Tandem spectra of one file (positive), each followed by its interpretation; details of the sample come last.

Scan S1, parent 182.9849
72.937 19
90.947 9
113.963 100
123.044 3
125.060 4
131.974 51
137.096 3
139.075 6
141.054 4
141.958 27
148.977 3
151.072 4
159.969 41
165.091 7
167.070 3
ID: Reads as inorganic or metal-containing ion. Estimated probability 0.80. Elutes at 97 s.

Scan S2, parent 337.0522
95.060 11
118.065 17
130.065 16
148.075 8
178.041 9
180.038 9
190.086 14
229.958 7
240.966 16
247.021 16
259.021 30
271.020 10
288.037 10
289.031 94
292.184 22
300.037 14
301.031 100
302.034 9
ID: Reads as metal adduct ion. Estimated probability 0.60. Elutes at 98 s.

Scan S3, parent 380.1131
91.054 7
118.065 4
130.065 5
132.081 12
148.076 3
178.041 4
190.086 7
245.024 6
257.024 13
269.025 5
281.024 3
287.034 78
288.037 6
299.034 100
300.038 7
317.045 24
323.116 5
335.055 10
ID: Mass differences fit C2H7N to 335.055. By mass alone: 132.081 C9H10N+, 130.065 C9H8N+, 91.054 C7H7+. Candidate ion formulas, none certain: C16H23NNaO6S+ (85% of fragment height). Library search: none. Elutes at 98 s.

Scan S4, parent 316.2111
62.060 5 C2H8NO+
81.070 7 C6H9+
102.091 97 C5H12NO+
115.039 5 C5H7O3+
116.107 10 C6H14NO+
118.065 7 C8H8N+ (loss of C8H22O5)
123.117 26 C9H15+ (loss of C7H15NO5)
130.065 7 C9H8N+ (loss of C7H22O5)
159.065 7 C7H11O4+ (loss of C9H19NO)
176.092 11 C7H14NO4+ (loss of C9H16O)
178.041 6
190.086 5
216.123 36 C10H18NO4+ (loss of C6H12O)
245.024 7
257.024 11
287.034 23
299.034 21
316.211 100 C16H30NO5+ precursor
ID: Tentatively COC(=O)CCC(=O)OCCN1C(C)(C)CC(O)CC1(C)C or a related isomer (C16H29NO5, [M+H]+). Estimated probability 0.51. Elutes at 98 s.
Candidates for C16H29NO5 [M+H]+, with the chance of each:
COC(=O)CCC(=O)OCCN1C(C)(C)CC(O)CC1(C)C, p=12%
C=C(CC(=O)OC)OOCCN1C(C)(C)CC(O)CC1(C)C, p=3%
other, p=85%

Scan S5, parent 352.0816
118.065 5 C8H8N+
128.107 4 C7H14NO+
130.065 5 C9H8N+
148.075 3
172.076 3
178.041 5 C10H9ClN+ (loss of C3H11ClN2O4)
190.086 7 C11H12NO2+ (loss of C2H8Cl2N2O2)
226.981 3
245.024 8 C10H11Cl2N2O+ (loss of C3H9NO3)
257.024 18 C11H11Cl2N2O+ (loss of C2H9NO3)
269.024 5 C12H11Cl2N2O+ (loss of CH9NO3)
283.012 4
287.034 85 C12H13Cl2N2O2+ (loss of CH7NO2)
288.037 7
299.034 100 C13H13Cl2N2O2+ (loss of 2 H2O + NH3)
300.037 9
317.044 16 C13H15Cl2N2O3+ (loss of H2O + NH3)
335.056 4
ID: [M+NH4]+ of C13H16Cl2N2O4; best candidate, uncertain: CC(=O)Nc1ccc(C(O)C(CO)NC(=O)C(Cl)Cl)cc1. Likely class: Benzene and substituted derivatives. Estimated probability 0.67. Elutes at 99 s.
Candidates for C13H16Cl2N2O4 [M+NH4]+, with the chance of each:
CC(=O)Nc1ccc(C(O)C(CO)NC(=O)C(Cl)Cl)cc1, p=67%
CC(=O)Nc1cccc(C(O)C(CO)NC(=O)C(Cl)Cl)c1 (in silico), p=3%
other, p=30%

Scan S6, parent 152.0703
67.054 3
79.054 6 C6H7+ (loss of C2H3NO2)
83.049 4 C5H7O+ (loss of C3H3NO)
93.070 4
107.049 4
107.085 5
110.060 100 C6H8NO+ (loss of C2H2O)
111.044 6 C6H7O2+ (loss of C2H3N)
111.063 4
111.080 3
111.968 8
129.979 5
135.044 3
135.080 3
135.091 4
152.070 12 C8H10NO2+ precursor
ID: [M+H]+ of C8H9NO2; best candidate, uncertain: Acetaminophen, CC(=O)Nc1ccc(O)cc1. Estimated probability 0.51. Elutes at 100 s.
Candidates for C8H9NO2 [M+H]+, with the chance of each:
Acetaminophen, CC(=O)Nc1ccc(O)cc1, p=51%
3-Acetamidophenol, CC(=O)Nc1cccc(O)c1, p=13%
N-(6-oxocyclohexa-1,4-dien-1-yl)acetamide, CC(=O)NC1=CCC=CC1=O, p=3%
other, p=33%

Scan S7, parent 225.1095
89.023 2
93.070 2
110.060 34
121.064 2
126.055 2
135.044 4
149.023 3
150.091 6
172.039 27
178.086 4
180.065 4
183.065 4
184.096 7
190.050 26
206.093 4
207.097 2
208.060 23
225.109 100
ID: Best ion formula, uncertain: C10H18NaO4+. A better scan would help confirm this. Some main peaks are unassigned, so the spectrum may be mixed. Elutes at 100 s.

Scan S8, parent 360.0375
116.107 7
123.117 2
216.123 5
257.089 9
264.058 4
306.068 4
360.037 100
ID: By mass alone: 123.117 C9H15+, 116.107 C6H14NO+. Formula: undetermined. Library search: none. Elutes at 101 s.

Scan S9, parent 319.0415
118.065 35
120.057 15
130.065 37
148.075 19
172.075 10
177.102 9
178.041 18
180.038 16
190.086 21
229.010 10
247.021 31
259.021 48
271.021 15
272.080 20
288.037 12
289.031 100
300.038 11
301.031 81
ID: Reads as metal adduct ion. Estimated probability 0.62. Elutes at 101 s.

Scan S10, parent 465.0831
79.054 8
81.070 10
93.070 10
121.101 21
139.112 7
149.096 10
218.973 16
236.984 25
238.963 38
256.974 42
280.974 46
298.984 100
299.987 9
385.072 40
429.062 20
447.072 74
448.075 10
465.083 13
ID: Mass differences fit H2O to 447.072, 2 H2O to 429.062. Candidate ion formulas, none certain: C15H22N4O9PS+ (96% of fragment height); C16H22ClN4O8S+ (96% of fragment height). Top candidate: [M+H]+ of C15H21N4O9PS. Assuming C15H22N4O9PS+: peaks explained: 447.072 C15H20N4O8PS+, 429.062 C15H18N4O7PS+, 218.973 C4H4N4O3PS+, 149.096 C10H13O+, 139.112 C9H15O+, 121.101 C9H13+, 93.070 C7H9+, 81.070 C6H9+, 79.054 C6H7+. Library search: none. Elutes at 101 s.

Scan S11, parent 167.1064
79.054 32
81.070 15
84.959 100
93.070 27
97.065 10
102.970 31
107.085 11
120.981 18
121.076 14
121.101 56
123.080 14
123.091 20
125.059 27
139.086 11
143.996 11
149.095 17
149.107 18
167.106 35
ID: Ion C10H15O2+, likely [M+H]+ of C10H14O2; structure open. Elutes at 102 s.

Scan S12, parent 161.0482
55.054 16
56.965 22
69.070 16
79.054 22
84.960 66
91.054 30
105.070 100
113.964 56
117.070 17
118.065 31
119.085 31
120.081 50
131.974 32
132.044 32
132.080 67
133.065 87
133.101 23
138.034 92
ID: By mass alone: 91.054 C7H7+, 79.054 C6H7+, 69.070 C5H9+, 55.054 C4H7+. Commonly read as 91.054 (benzyl or tropylium), though other structures fit. Formula: undetermined. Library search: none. Elutes at 104 s.

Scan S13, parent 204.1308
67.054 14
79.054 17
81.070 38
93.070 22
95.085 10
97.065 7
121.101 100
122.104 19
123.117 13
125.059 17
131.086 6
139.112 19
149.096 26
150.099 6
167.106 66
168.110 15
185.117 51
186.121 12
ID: Ion C10H19O4+, likely [M+H]+ of C10H18O4; structure open. The selected precursor is its M+1 isotope peak. Estimated probability 0.85. Elutes at 105 s.

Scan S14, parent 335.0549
118.065 9 C8H8N+
130.065 9 C9H8N+
158.974 12
178.041 9 C10H9ClN+ (loss of C3H8ClNO4)
190.086 8 C11H12NO2+ (loss of C2H5Cl2NO2)
245.024 9 C10H11Cl2N2O+ (loss of C3H6O3)
257.024 18 C11H11Cl2N2O+ (loss of C2H6O3)
270.042 63
271.045 12
287.034 65 C12H13Cl2N2O2+ (loss of CH4O2)
288.053 77
289.056 17
291.181 13
293.058 100 C12H17Cl2NO3+•
294.062 25
299.034 69 C13H13Cl2N2O2+ (loss of 2 H2O)
300.037 7
311.068 27
ID: Ion C13H17Cl2N2O4+, likely [M+H]+ of C13H16Cl2N2O4; structure open. Likely class: Benzene and substituted derivatives. Estimated probability 0.88. Elutes at 106 s.
Candidates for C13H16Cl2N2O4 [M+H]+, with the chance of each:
CC(=O)Nc1ccc(C(O)C(CO)NC(=O)C(Cl)Cl)cc1, p=50%
other, p=50%

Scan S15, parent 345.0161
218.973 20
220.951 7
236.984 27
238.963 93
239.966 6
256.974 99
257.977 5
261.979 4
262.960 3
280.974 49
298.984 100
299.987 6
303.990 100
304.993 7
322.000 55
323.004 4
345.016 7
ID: Reads as inorganic or metal-containing ion. Estimated probability 0.80. Elutes at 107 s.

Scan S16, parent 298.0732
57.070 18 C4H9+
67.054 22 C5H7+
69.070 16 C5H9+
71.085 24 C5H11+
81.070 36 C6H9+
83.085 22 C6H11+
95.085 39 C7H11+
97.101 18 C7H13+
99.080 31 C6H11O+ (loss of C7H5NO4S)
109.101 23 C8H13+ (loss of C5H3NO5S)
130.065 64 C9H8N+ (loss of C4H8O5S)
178.042 56
220.052 16
257.024 100
257.047 40 C11H13O5S+ (loss of C2H3N)
258.008 21
279.231 32
281.023 15
ID: The ion is C13H16NO5S+. A better scan would help confirm this. Estimated probability 0.96. Elutes at 107 s.

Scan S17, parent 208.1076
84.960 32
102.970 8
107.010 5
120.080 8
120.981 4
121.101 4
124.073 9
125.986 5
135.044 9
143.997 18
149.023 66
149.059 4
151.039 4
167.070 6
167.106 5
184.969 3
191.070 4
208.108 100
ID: The ion is C10H14N3O2+. Another ion of the same compound would help confirm this. Elutes at 109 s.

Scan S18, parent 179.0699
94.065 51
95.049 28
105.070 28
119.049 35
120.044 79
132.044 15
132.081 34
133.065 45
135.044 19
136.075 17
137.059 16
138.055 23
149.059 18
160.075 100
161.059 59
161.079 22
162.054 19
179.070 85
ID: Ion C10H11O3+, likely [M+H]+ of C10H10O3; structure open. Elutes at 110 s.

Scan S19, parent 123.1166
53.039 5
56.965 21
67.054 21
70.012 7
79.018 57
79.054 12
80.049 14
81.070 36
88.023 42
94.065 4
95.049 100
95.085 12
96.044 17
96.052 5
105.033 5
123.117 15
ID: The ion is C9H15+. Elutes at 111 s.

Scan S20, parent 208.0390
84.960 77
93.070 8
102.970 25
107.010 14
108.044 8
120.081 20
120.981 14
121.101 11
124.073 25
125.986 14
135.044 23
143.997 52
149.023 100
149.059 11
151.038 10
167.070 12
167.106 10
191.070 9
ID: Formula: undetermined. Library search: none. Elutes at 111 s.

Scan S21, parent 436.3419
57.070 10 C4H9+
71.086 13 C5H11+
103.061 12
149.023 100 C8H5O3+
150.027 4
155.070 3
167.033 12 C8H7O4+
257.046 8
270.042 4
288.052 9
375.087 3
ID: Ion C26H46NO4+, likely [M+NH4]+ of C26H42O4; structure open. Likely class: Benzene and substituted derivatives. A better scan would help confirm this. Estimated probability 0.90. Elutes at 112 s.

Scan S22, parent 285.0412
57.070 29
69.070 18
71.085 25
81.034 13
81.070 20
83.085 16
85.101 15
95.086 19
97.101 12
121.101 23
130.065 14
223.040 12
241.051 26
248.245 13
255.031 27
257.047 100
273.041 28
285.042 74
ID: Reads as iron adduct ion (FeC11H17O5+). Estimated probability 0.69. Elutes at 113 s.

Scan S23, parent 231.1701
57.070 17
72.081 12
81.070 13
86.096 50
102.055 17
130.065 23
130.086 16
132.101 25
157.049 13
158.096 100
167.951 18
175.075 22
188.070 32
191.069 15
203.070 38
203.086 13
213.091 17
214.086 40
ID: Best ion formula, uncertain: C11H23N2O3+. A better scan would help confirm this. Elutes at 113 s.

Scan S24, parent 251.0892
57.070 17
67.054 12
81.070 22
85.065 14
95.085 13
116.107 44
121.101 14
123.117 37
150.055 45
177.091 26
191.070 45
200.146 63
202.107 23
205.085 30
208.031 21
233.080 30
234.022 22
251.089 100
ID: Best ion formula, uncertain: C11H16NaO5+. A better scan would help confirm this. Elutes at 113 s.

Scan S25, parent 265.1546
55.054 9 C4H7+
69.070 9 C5H9+ (loss of C9H12N2O3)
72.081 100 C4H10N+ (loss of C10H11NO3)
81.070 13 C6H9+ (loss of C8H12N2O3)
83.085 8 C6H11+ (loss of C8H10N2O3)
95.085 12 C7H11+ (loss of C7H10N2O3)
109.101 8 C8H13+ (loss of C6H8N2O3)
120.081 19 C8H10N+ (loss of C6H11NO3)
121.101 7 C9H13+ (loss of C5H8N2O3)
135.116 7 C10H15+ (loss of C4H6N2O3)
139.039 8 C7H7O3+ (loss of C7H14N2)
166.086 14 C9H12NO2+ (loss of C5H9NO)
168.078 9
203.106 7 C13H15O2+ (loss of CH6N2O)
219.065 9
223.093 8
225.109 51
247.242 9
ID: Tentatively Valylphenylalanine, CC(C)C(N)C(=O)NC(Cc1ccccc1)C(=O)O or a related isomer (C14H20N2O3, [M+H]+). Estimated probability 0.56. Elutes at 114 s.
Candidates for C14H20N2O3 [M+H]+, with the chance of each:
Valylphenylalanine, CC(C)C(N)C(=O)NC(Cc1ccccc1)C(=O)O, p=56%
other, p=44%

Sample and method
Source: Alternaria
Acquired on: Q Exactive
Preparation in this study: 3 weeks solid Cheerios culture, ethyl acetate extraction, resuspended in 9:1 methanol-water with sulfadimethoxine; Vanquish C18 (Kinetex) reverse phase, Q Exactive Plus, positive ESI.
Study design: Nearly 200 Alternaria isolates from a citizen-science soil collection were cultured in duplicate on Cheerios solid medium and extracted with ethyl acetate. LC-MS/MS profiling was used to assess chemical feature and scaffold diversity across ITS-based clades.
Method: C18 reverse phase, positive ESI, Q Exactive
Extract: ethyl acetate
Material: fungal culture extract
Time: 3 weeks
Project: Chemical and Genetic Fungal Diversity
Keywords: LCMS, ALTERNARIA
